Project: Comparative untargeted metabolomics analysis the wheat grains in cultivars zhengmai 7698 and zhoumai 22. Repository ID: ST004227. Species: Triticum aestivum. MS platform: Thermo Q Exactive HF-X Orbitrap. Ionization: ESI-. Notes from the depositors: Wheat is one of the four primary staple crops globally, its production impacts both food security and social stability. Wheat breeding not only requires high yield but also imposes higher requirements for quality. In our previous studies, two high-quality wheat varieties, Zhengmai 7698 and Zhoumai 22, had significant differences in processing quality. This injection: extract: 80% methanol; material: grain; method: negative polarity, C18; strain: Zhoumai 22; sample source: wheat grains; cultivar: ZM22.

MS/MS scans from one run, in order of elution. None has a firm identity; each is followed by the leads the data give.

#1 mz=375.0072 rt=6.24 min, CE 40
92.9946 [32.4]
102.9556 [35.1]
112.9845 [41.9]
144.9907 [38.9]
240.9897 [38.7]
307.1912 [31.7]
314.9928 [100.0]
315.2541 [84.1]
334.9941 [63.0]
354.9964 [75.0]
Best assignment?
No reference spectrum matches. No confident formula. The spectrum may be mixed.

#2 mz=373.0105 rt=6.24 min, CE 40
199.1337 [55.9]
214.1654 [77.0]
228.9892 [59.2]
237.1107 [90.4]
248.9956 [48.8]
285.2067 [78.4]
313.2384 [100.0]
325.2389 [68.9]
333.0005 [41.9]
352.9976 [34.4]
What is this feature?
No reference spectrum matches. No confident formula. The spectrum may be mixed.

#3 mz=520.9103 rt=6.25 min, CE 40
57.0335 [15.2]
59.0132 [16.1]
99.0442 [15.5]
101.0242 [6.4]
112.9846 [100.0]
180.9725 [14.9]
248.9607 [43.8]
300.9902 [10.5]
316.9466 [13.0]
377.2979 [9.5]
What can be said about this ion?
Reads as inorganic or metal-containing ion. The spectrum may be mixed.
